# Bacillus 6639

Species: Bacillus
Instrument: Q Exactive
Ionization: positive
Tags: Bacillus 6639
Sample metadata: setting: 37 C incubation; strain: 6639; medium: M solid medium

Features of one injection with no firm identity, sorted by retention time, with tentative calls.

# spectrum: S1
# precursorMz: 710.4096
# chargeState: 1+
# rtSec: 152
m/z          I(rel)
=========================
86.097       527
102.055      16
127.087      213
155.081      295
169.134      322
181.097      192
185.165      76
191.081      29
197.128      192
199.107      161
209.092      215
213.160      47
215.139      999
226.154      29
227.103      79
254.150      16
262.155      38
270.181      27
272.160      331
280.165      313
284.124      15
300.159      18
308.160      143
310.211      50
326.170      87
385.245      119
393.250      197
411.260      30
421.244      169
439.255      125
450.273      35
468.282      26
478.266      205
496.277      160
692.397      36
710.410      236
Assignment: Tentatively CC(C)CC(NC(=O)C(NC(=O)C1CCCN1C(=O)C(N)CCC(=O)O)C(C)C)C(=O)NCC(=O)N1CCCC1C(=O)NC(C(=O)O)C(C)C or a related isomer (C33H55N7O10, [M+H]+).
Peak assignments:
710.410: C33H56N7O10+ (precursor)
496.277: C23H38N5O7+
385.245: C18H33N4O5+
326.170: C15H24N3O5+
308.160: C15H22N3O4+
280.165: C14H22N3O3+
272.160: C12H22N3O4+
215.139: C10H19N2O3+
213.160: C11H21N2O2+
209.092: C10H13N2O3+
199.107: C9H15N2O3+
197.128: C10H17N2O2+
185.165: C10H21N2O+
181.097: C9H13N2O2+
169.134: C9H17N2O+
155.081: C7H11N2O2+
127.087: C6H11N2O+
86.097: C5H12N+
Chance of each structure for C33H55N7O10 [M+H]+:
CC(C)CC(NC(=O)C(NC(=O)C1CCCN1C(=O)C(N)CCC(=O)O)C(C)C)C(=O)NCC(=O)N1CCCC1C(=O)NC(C(=O)O)C(C)C (60%)
other (40%)

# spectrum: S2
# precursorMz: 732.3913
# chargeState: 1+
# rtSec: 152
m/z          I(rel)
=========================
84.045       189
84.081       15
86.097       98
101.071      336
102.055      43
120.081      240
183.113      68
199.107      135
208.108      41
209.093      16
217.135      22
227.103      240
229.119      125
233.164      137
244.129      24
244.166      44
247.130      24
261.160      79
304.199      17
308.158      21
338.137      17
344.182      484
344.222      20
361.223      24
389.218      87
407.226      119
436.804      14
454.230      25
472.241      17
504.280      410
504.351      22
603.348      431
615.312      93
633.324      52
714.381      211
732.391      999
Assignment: Tentatively CC(C)CC(NC(=O)C(NC(=O)C1CCCN1C(=O)C(N)CCC(=O)O)C(C)C)C(=O)NCC(=O)N1CCCC1C(=O)NC(C(=O)O)C(C)C or a related isomer (C33H55N7O10, [M+Na]+). This ion alone may not settle the call.
Peak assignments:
732.391: C33H55N7NaO10+ (precursor)
714.381: C33H53N7NaO9+
615.312: C28H44N6NaO8+
603.348: C28H48N6NaO7+
344.222: C21H30NO3+
308.158: C13H23N3NaO4+
261.160: C15H21N2O2+
233.164: C14H21N2O+
229.119: C10H17N2O4+
227.103: C10H15N2O4+
217.135: C13H17N2O+
208.108: C10H14N3O2+
199.107: C9H15N2O3+
183.113: C9H15N2O2+
120.081: C8H10N+
102.055: C4H8NO2+
101.071: C4H9N2O+
86.097: C5H12N+
84.045: C4H6NO+

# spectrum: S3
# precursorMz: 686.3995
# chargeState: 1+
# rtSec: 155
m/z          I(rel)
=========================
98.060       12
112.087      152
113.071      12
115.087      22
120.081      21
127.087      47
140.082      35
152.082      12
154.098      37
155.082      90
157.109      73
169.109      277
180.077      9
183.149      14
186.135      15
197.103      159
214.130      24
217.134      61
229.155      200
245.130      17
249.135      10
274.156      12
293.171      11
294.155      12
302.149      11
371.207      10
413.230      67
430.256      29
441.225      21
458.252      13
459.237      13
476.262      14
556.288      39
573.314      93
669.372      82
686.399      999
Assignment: Tentatively CCC(C)C(NC(=O)C1CCCN1C(=O)C(Cc1ccccc1)NC(=O)C1CCCN1C(=O)CNC(=O)C(N)CCCNC(=N)N)C(=O)O or a related isomer (C33H51N9O7, [M+H]+).
Peak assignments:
686.399: C33H52N9O7+ (precursor)
669.372: C33H49N8O7+
573.314: C27H41N8O6+
556.288: C27H38N7O6+
476.262: C22H34N7O5+
458.252: C22H32N7O4+
441.225: C22H29N6O4+
413.230: C21H29N6O3+
302.149: C16H20N3O3+
294.155: C12H24NO7+
274.156: C15H20N3O2+
229.155: C11H21N2O3+
217.134: C13H17N2O+
214.130: C8H16N5O2+
197.103: C8H13N4O2+
186.135: C7H16N5O+
183.149: C10H19N2O+
169.109: C7H13N4O+
157.109: C6H13N4O+
155.082: C7H11N2O2+
154.098: C7H12N3O+
152.082: C7H10N3O+
140.082: C6H10N3O+
127.087: C6H11N2O+
120.081: C8H10N+
115.087: C5H11N2O+
113.071: C5H9N2O+
112.087: C5H10N3+
98.060: C5H8NO+
Chance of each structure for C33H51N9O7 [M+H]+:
CCC(C)C(NC(=O)C1CCCN1C(=O)C(Cc1ccccc1)NC(=O)C1CCCN1C(=O)CNC(=O)C(N)CCCNC(=N)N)C(=O)O (69%)
other (31%)

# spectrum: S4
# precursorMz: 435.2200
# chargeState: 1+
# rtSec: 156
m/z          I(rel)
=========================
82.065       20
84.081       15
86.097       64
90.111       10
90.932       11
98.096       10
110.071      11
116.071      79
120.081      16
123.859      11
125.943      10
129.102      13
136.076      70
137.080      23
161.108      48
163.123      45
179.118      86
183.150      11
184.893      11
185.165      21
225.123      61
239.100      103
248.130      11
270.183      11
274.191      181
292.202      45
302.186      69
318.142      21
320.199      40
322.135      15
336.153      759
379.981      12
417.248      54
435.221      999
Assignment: Likely formula C19H32N4O6 ([M+Na]+, ion C19H32N4NaO6+).
Peak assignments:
435.221: C19H32N4NaO6+ (precursor)
336.153: C14H23N3NaO5+
302.186: C17H24N3O2+
292.202: C16H26N3O2+
274.191: C16H24N3O+
239.100: C9H16N2NaO4+
225.123: C11H17N2O3+
179.118: C10H15N2O+
163.123: C10H15N2+
161.108: C10H13N2+
136.076: C8H10NO+
116.071: C5H10NO2+
86.097: C5H12N+

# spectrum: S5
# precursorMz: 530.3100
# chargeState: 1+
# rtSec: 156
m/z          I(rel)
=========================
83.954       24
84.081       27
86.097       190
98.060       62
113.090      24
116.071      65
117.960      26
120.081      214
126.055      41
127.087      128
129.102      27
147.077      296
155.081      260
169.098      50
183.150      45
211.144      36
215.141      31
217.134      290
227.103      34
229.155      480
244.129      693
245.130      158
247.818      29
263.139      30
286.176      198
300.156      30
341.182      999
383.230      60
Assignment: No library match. No confident formula. By mass alone: 155.081 C7H11N2O2+, 147.077 C5H11N2O3+, 127.087 C6H11N2O+, 120.081 C8H10N+, 116.071 C5H10NO2+, 98.060 C5H8NO+, 86.097 C5H12N+. Often a marker: 120.081 (phenylalanine immonium), 86.097 (leucine or isoleucine immonium); isomers are possible.

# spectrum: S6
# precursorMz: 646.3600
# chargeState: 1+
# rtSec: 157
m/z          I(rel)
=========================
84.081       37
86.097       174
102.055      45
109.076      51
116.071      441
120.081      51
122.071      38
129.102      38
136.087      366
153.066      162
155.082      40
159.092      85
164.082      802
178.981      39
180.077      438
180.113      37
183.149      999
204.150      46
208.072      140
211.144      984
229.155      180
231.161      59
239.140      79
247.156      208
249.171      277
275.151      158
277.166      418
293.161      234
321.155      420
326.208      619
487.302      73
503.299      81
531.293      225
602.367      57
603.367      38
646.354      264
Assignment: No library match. Formula candidates: C36H48N5O6+ (96% of fragment height). By mass alone: 159.092 C10H11N2+, 153.066 C7H9N2O2+, 136.087 C7H10N3+, 120.081 C8H10N+, 116.071 C5H10NO2+, 109.076 C6H9N2+, 86.097 C5H12N+. Often a marker: 86.097 (leucine or isoleucine immonium); isomers are possible.

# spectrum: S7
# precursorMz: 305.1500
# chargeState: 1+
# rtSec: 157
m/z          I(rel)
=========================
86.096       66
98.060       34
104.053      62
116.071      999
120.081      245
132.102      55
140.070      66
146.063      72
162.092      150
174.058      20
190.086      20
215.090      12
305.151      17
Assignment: [M+H]+ of C16H20N2O4; probably CC(=O)NC(Cc1ccccc1)C(=O)N1CCCC1C(=O)O or a near isomer.
Peak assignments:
305.151: C16H21N2O4+ (precursor)
162.092: C10H12NO+
140.070: C7H10NO2+
132.102: C6H14NO2+
120.081: C8H10N+
116.071: C5H10NO2+
86.096: C5H12N+
Chance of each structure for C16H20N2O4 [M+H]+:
CC(=O)NC(Cc1ccccc1)C(=O)N1CCCC1C(=O)O (73%)
other (27%)

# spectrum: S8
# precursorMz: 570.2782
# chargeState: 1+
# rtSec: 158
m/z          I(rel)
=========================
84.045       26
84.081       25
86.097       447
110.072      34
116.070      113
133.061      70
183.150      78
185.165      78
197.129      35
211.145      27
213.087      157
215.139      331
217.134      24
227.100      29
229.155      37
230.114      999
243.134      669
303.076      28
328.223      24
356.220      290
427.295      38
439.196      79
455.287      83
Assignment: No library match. No confident formula. By mass alone: 116.070 C5H10NO2+, 86.097 C5H12N+. Often a marker: 86.097 (leucine or isoleucine immonium); isomers are possible.

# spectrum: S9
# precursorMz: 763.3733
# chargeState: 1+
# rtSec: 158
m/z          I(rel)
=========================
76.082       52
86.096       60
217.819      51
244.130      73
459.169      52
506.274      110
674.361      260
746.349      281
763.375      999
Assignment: Likely formula C36H52N8O9 ([M+Na]+, ion C36H52N8NaO9+).
Peak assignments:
763.375: C36H52N8NaO9+ (precursor)
746.349: C36H49N7NaO9+
86.096: C5H12N+
Chance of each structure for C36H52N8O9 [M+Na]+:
CCC(C)C(NC(=O)C1CCCN1C(=O)CNC(=O)C1CCCN1C(=O)C(N)Cc1ccccc1)C(=O)N1CCCC1C(=O)NC(CC(N)=O)C(=O)O (30%)
other (70%)

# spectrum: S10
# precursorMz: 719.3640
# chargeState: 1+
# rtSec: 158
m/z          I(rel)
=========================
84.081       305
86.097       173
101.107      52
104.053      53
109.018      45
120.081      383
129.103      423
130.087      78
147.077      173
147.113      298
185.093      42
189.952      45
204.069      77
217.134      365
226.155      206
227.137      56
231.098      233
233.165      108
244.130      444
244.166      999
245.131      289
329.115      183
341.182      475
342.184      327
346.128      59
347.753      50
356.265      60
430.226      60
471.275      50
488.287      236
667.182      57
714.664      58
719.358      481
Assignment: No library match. No confident formula. By mass alone: 147.113 C6H15N2O2+, 147.077 C5H11N2O3+, 130.087 C6H12NO2+, 129.103 C6H13N2O+, 120.081 C8H10N+, 101.107 C5H13N2+, 86.097 C5H12N+, 84.081 C5H10N+. Often a marker: 120.081 (phenylalanine immonium), 86.097 (leucine or isoleucine immonium), 84.081 (lysine or pipecolate immonium); isomers are possible.

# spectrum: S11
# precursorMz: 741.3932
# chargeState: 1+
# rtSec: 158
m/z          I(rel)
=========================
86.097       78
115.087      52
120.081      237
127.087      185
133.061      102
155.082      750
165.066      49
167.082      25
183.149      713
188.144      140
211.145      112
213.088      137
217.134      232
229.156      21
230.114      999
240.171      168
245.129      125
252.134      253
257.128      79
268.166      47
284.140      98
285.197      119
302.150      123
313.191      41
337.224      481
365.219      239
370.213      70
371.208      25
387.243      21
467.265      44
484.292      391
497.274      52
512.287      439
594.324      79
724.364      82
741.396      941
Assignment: Likely formula C36H52N8O9 ([M+H]+, ion C36H53N8O9+).
Peak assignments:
741.396: C36H53N8O9+ (precursor)
594.324: C27H44N7O8+
497.274: C26H41O9+
370.213: C21H28N3O3+
337.224: C17H29N4O3+
313.191: C19H25N2O2+
302.150: C16H20N3O3+
285.197: C18H25N2O+
284.140: C16H18N3O2+
268.166: C13H22N3O3+
257.128: C15H17N2O2+
252.134: C12H18N3O3+
245.129: C14H17N2O2+
240.171: C12H22N3O2+
230.114: C9H16N3O4+
217.134: C13H17N2O+
211.145: C11H19N2O2+
188.144: C13H18N+
183.149: C10H19N2O+
165.066: C8H9N2O2+
155.082: C7H11N2O2+
133.061: C4H9N2O3+
127.087: C6H11N2O+
120.081: C8H10N+
115.087: C5H11N2O+
86.097: C5H12N+
Chance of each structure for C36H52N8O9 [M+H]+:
CCC(C)C(NC(=O)C1CCCN1C(=O)CNC(=O)C1CCCN1C(=O)C(N)Cc1ccccc1)C(=O)N1CCCC1C(=O)NC(CC(N)=O)C(=O)O (47%)
other (53%)

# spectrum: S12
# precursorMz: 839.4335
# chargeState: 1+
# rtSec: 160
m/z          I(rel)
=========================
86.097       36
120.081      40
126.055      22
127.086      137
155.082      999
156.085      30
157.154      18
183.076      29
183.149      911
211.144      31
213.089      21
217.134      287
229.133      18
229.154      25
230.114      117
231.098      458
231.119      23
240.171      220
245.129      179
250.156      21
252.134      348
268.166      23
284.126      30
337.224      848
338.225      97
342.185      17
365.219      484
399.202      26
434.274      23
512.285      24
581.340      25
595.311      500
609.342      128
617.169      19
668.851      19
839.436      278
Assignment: Tentative composition C41H59N8O11+.
Peak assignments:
839.436: C41H59N8O11+ (precursor)
337.224: C17H29N4O3+
252.134: C12H18N3O3+
245.129: C14H17N2O2+
240.171: C12H22N3O2+
231.098: C9H15N2O5+
230.114: C9H16N3O4+
217.134: C13H17N2O+
183.149: C10H19N2O+
155.082: C7H11N2O2+
127.086: C6H11N2O+
Chance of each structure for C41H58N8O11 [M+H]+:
CCC(C)C(NC(=O)C1CCCN1C(=O)CNC(=O)C1CCCN1C(=O)C(Cc1ccccc1)NC(=O)C1CCCN1)C(=O)N1CCCC1C(=O)NC(CC(=O)O)C(=O)O (in silico) (13%)
other (87%)

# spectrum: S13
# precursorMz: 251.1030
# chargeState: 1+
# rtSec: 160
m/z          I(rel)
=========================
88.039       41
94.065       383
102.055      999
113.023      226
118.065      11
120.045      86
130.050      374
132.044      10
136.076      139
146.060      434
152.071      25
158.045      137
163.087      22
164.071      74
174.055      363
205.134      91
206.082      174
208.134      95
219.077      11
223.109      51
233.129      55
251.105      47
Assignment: Tentatively methyl 4-(2-aminophenyl)-2-formamido-4-oxobutanoate, COC(=O)C(CC(=O)c1ccccc1N)NC=O or a related isomer (C12H14N2O4, [M+H]+).
Peak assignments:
251.105: C12H15N2O4+ (precursor)
206.082: C11H12NO3+
174.055: C10H8NO2+
164.071: C9H10NO2+
158.045: C6H8NO4+
146.060: C9H8NO+
136.076: C8H10NO+
130.050: C5H8NO3+
120.045: C7H6NO+
113.023: C5H5O3+
102.055: C4H8NO2+
94.065: C6H8N+
88.039: C3H6NO2+
Chance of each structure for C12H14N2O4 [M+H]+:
methyl 4-(2-aminophenyl)-2-formamido-4-oxobutanoate, COC(=O)C(CC(=O)c1ccccc1N)NC=O (34%)
other (66%)

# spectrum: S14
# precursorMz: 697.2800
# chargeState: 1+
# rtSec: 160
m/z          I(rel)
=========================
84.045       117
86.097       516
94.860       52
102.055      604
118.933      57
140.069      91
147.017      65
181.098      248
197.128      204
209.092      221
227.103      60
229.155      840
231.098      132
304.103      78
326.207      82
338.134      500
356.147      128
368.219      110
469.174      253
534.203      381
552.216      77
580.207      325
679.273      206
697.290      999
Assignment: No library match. No confident formula. By mass alone: 102.055 C4H8NO2+, 86.097 C5H12N+, 84.045 C4H6NO+. Often a marker: 86.097 (leucine or isoleucine immonium); isomers are possible.

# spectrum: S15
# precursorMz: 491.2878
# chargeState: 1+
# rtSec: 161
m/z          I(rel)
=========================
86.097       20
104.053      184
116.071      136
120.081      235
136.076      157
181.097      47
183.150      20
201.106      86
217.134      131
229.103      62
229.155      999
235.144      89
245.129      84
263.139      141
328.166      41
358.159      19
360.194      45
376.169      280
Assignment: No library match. Formula candidates: C23H44N2O7P+ (77% of fragment height). By mass alone: 136.076 C8H10NO+, 120.081 C8H10N+, 116.071 C5H10NO2+. Often a marker: 136.076 (tyrosine immonium), 120.081 (phenylalanine immonium); isomers are possible.

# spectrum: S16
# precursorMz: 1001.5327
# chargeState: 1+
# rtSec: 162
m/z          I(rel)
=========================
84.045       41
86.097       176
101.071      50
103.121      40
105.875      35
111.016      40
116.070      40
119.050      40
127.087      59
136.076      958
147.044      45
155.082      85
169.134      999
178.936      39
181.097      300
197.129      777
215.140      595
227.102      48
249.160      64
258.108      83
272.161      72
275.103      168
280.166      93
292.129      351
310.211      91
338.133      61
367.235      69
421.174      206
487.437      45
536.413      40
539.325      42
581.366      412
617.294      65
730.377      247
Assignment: Likely formula C47H72N10O14 ([M+H]+, ion C47H73N10O14+). Likely class: Carboxylic acids and derivatives.
Peak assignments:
310.211: C12H24N9O+
292.129: C14H18N3O4+
280.166: C14H22N3O3+
275.103: C14H15N2O4+
258.108: C10H16N3O5+
249.160: C14H21N2O2+
227.102: C10H15N2O4+
215.140: C10H19N2O3+
197.129: C10H17N2O2+
181.097: C9H13N2O2+
169.134: C9H17N2O+
155.082: C7H11N2O2+
147.044: C9H7O2+
136.076: C8H10NO+
127.087: C6H11N2O+
119.050: C8H7O+
116.070: C5H10NO2+
101.071: C4H9N2O+
86.097: C5H12N+
84.045: C4H6NO+
Chance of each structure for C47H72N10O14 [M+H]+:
CC(C)CC(NC(=O)C(NC(=O)C1CCCN1C(=O)C(CCC(=O)O)NC(=O)C(CCC(N)=O)NC(=O)C(N)Cc1ccc(O)cc1)C(C)C)C(=O)NCC(=O)N1CCCC1C(=O)NC(C(=O)O)C(C)C (43%)
other (57%)
